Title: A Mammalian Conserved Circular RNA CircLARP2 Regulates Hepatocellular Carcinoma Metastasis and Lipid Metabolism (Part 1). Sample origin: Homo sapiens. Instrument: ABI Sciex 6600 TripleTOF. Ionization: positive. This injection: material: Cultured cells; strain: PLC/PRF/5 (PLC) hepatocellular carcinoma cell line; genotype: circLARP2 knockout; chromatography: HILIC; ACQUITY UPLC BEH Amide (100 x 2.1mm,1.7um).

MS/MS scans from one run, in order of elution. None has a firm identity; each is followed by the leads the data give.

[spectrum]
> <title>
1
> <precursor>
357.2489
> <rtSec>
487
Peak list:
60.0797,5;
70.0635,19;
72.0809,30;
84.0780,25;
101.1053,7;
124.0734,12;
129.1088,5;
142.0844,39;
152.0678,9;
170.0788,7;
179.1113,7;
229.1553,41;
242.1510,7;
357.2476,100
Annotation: C17H33N4O4+; most likely C17H32N4O4 as [M+H]+. No structure assigned. This spectrum alone may not be enough to confirm it. Confidence 0.70.
Fragment ions: m/z 60.0797 C3H10N+; m/z 72.0809 C4H10N+; m/z 152.0678 C3H10N3O4+; m/z 229.1553 C11H21N2O3+; m/z 357.2476 C17H33N4O4+ (precursor)

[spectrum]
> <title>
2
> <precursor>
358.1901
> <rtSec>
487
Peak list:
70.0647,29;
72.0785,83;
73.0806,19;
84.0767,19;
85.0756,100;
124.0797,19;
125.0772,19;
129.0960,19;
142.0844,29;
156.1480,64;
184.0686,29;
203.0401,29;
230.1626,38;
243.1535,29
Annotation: Low-mass fragments fit 156.1480 C8H18N3+, 85.0756 C4H9N2+, 70.0647 C4H8N+. The spectrum may be mixed.

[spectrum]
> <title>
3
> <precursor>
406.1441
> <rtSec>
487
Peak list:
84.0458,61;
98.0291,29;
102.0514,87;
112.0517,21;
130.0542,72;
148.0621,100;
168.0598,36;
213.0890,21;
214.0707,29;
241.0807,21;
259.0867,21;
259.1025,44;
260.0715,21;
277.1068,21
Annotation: [M+H]+ of C15H23N3O10; best candidate, uncertain: H-gamma-Glu-gamma-Glu-Glu-OH, NC(CCC(=O)NC(CCC(=O)NC(CCC(=O)O)C(=O)O)C(=O)O)C(=O)O. A better scan would help confirm this. Confidence 0.51.
Ranked candidates for C15H23N3O10 [M+H]+: H-gamma-Glu-gamma-Glu-Glu-OH, NC(CCC(=O)NC(CCC(=O)NC(CCC(=O)O)C(=O)O)C(=O)O)C(=O)O (0.51); H-Glu-Glu-Glu-OH, NC(CCC(=O)O)C(=O)NC(CCC(=O)O)C(=O)NC(CCC(=O)O)C(=O)O (0.05); NC(CCC(=O)NC(CCC(=O)O)C(=O)NC(CCC(=O)O)C(=O)O)C(=O)O (0.04); NC(CCC(=O)O)C(=O)NC(CCC(=O)NC(CCC(=O)O)C(=O)O)C(=O)O (0.03); other (0.37)
Fragment ions: m/z 84.0458 C4H6NO+; m/z 168.0598 C3H10N3O5+; m/z 214.0707 C9H12NO5+; m/z 241.0807 C10H13N2O5+; m/z 259.1025 C8H19O9+; m/z 260.0715 C5H14N3O9+

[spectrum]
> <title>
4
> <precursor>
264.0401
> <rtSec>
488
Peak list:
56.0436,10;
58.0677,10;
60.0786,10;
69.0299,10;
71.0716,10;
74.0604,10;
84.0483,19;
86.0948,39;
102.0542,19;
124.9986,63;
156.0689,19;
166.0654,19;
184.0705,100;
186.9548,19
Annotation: Low-mass fragments fit 74.0604 C3H8NO+. The spectrum may be mixed.

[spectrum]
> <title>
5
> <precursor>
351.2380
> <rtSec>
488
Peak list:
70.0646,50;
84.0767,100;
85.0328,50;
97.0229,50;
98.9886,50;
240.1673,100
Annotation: Ion formula probably C18H31N4O3+. This ion alone may not settle the call.

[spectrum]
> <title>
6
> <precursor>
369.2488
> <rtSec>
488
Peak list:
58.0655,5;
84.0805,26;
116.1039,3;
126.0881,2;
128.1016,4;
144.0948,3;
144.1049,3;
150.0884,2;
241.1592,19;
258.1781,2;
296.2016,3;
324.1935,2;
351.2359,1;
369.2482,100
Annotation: Ion formula probably C18H33N4O4+. Confidence 0.81.
Fragment ions: m/z 58.0655 C3H8N+; m/z 84.0805 C5H10N+; m/z 324.1935 C16H26N3O4+ (C2H7N lost); m/z 351.2359 C18H31N4O3+ (H2O lost); m/z 369.2482 C18H33N4O4+ (precursor)

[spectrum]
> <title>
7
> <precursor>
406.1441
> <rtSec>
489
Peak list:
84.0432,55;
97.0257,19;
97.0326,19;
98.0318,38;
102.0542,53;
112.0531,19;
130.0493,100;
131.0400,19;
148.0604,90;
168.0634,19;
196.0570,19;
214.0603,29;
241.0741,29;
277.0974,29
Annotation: Ion formula probably C15H24N3O10+. Class: Carboxylic acids and derivatives. Confidence 0.60.
Ranked candidates for C15H23N3O10 [M+H]+: H-gamma-Glu-gamma-Glu-Glu-OH, NC(CCC(=O)NC(CCC(=O)NC(CCC(=O)O)C(=O)O)C(=O)O)C(=O)O (0.32); NC(CCC(=O)NC(CCC(=O)O)C(=O)NC(CCC(=O)O)C(=O)O)C(=O)O (0.10); H-Glu-Glu-Glu-OH, NC(CCC(=O)O)C(=O)NC(CCC(=O)O)C(=O)NC(CCC(=O)O)C(=O)O (0.09); other (0.49)
Fragment ions: m/z 84.0432 C4H6NO+; m/z 102.0542 C4H8NO2+; m/z 130.0493 C5H8NO3+; m/z 148.0604 C5H10NO4+; m/z 196.0570 C4H10N3O6+; m/z 214.0603 C11H8N3O2+

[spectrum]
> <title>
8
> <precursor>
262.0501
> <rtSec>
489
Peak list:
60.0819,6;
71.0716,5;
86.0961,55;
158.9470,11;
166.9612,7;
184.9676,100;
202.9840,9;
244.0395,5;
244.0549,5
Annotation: Low-mass fragments fit 60.0819 C3H10N+.

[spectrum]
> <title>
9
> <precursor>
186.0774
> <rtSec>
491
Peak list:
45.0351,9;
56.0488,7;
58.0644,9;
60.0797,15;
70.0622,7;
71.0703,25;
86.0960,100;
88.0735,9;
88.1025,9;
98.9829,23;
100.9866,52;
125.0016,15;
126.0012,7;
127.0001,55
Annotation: Low-mass fragments fit 60.0797 C3H10N+, 58.0644 C3H8N+, 56.0488 C3H6N+.

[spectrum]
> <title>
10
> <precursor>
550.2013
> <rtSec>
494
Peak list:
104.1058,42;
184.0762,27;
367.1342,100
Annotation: Low-mass fragments fit 104.1058 C5H14NO+. Tentative formulas, best first: C25H32N3O11+, score 0.11.

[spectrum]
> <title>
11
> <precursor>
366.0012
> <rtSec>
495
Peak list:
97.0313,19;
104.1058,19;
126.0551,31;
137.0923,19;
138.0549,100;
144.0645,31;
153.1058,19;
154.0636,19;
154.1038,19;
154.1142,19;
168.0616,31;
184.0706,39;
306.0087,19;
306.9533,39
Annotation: Low-mass fragments fit 104.1058 C5H14NO+.

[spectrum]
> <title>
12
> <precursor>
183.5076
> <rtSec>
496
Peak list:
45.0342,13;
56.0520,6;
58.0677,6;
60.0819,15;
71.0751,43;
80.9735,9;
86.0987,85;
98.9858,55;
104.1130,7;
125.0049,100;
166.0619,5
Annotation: Unknown. The spectrum may be mixed.

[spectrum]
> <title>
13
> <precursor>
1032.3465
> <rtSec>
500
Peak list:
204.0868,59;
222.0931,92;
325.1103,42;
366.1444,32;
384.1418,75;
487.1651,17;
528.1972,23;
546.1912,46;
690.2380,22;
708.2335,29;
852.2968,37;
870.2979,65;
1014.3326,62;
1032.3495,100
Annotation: Mass differences fit H2O to 1014.3326, C6H10O5 to 870.2979.

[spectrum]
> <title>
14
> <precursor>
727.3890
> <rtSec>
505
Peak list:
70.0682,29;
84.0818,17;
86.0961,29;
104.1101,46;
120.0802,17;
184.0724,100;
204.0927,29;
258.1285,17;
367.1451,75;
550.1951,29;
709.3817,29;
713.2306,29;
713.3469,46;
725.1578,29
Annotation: Mass differences fit H2O to 709.3817. Low-mass fragments fit 86.0961 C5H12N+, 84.0818 C5H10N+.

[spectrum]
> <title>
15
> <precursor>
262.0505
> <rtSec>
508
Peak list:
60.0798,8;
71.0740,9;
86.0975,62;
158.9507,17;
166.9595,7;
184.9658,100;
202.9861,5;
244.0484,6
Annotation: Low-mass fragments fit 86.0975 C5H12N+, 60.0798 C3H10N+. Tentative formulas, best first: C11H13NNaO3S+, score 0.20; C6H17NO6PS+, score 0.09.

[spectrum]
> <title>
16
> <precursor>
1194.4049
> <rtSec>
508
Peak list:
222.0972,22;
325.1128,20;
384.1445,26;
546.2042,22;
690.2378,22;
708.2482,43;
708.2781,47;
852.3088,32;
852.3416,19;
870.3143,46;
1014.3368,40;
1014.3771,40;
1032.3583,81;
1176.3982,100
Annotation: Mass differences fit H2O to 1176.3982, C6H10O5 to 1032.3583, C6H12O6 to 1014.3368.

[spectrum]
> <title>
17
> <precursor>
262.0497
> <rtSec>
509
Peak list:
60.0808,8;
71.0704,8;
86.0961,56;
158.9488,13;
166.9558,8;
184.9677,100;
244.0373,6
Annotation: Low-mass fragments fit 60.0808 C3H10N+.

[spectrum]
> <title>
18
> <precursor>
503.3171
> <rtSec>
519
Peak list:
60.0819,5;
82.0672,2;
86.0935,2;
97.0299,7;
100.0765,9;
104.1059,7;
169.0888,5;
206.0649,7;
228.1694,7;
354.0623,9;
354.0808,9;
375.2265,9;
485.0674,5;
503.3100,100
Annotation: Low-mass fragments fit 104.1059 C5H14NO+, 100.0765 C5H10NO+, 60.0819 C3H10N+.

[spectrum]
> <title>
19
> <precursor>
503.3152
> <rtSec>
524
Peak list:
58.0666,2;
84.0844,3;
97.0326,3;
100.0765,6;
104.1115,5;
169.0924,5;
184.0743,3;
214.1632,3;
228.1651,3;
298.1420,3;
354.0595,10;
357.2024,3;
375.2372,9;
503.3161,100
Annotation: Low-mass fragments fit 100.0765 C5H10NO+.

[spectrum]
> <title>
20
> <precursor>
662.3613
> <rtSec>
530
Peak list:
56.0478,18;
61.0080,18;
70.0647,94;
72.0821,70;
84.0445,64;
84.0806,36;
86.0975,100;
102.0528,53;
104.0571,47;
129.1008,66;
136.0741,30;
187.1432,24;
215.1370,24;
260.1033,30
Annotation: Low-mass fragments fit 86.0975 C5H12N+, 84.0806 C5H10N+, 84.0445 C4H6NO+, 72.0821 C4H10N+, 70.0647 C4H8N+. The spectrum may be mixed.

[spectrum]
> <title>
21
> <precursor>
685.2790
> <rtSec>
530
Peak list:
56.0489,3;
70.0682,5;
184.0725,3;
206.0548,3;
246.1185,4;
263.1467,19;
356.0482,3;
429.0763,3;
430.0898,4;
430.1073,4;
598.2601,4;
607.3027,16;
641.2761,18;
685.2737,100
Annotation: Low-mass fragments fit 56.0489 C3H6N+.

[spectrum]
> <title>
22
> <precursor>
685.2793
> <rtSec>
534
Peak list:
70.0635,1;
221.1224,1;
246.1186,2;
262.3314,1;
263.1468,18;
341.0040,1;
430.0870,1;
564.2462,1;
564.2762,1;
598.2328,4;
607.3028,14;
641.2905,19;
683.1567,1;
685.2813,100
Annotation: Mass differences fit CO2 to 641.2905. Tentative formulas, best first: C31H45N2O15+, score 0.19.

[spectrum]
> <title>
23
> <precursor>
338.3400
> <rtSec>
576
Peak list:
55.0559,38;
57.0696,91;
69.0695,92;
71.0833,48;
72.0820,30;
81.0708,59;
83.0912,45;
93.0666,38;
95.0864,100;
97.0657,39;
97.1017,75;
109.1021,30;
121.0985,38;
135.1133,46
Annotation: Likely the lipid FA 22:1 amide (C22H43NO, [M+H]+). Confidence 0.87.
Fragment ions: m/z 57.0696 C4H9+; m/z 69.0695 C5H9+; m/z 72.0820 C4H10N+; m/z 81.0708 C6H9+; m/z 95.0864 C7H11+; m/z 97.0657 C6H9O+; m/z 97.1017 C7H13+; m/z 109.1021 C8H13+

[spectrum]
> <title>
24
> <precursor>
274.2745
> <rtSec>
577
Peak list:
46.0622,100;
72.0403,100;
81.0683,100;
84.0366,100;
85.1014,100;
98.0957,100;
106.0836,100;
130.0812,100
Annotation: Ion formula C16H36NO2+; adduct and structure open. A better scan would help confirm this. Much of the strong signal is not assigned to this ion. The spectrum may be mixed.

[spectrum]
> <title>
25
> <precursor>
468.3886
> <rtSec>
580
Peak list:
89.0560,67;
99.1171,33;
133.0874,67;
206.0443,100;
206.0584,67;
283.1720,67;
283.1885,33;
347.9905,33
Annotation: Ion formula probably C24H54NO7+. The spectrum may be mixed.

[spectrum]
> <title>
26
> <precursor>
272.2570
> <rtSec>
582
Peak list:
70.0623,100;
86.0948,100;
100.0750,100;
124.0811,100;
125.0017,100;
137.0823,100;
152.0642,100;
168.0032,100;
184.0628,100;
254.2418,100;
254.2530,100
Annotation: Ion formula probably C16H34NO2+. Much of the strong signal is not assigned to this ion. The spectrum may be mixed.

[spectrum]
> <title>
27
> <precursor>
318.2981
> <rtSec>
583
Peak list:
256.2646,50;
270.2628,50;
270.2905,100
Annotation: Ion formula probably C18H40NO3+. A better scan would help confirm this. The spectrum may be mixed.

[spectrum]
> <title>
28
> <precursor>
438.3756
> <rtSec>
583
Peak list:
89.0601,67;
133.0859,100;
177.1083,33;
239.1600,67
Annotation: Ion formula probably C23H52NO6+. Class: Organooxygen compounds. Confidence 0.58.
Ranked candidates for C23H48O6 [M+NH4]+: 2-[2-[2-[2-(2-tridecoxyethoxy)ethoxy]ethoxy]ethoxy]ethanol, CCCCCCCCCCCCCOCCOCCOCCOCCOCCO (0.28); other (0.72)

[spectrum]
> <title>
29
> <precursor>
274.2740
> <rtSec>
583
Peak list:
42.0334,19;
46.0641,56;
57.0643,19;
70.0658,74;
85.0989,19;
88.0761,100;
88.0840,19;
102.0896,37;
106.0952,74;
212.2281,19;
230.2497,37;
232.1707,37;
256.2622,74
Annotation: Mass differences fit H2O to 256.2622. Tentative formulas, best first: C16H36NO2+, score 0.85. If right, neutral C16H35NO2, [M+H]+. Under C16H36NO2+: assigned ions: 256.2622 C16H34NO+, 88.0761 C4H10NO+, 70.0658 C4H8N+, 46.0641 C2H8N+, 42.0334 C2H4N+. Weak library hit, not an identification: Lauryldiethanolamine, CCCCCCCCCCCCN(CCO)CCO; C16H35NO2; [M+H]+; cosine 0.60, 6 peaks.
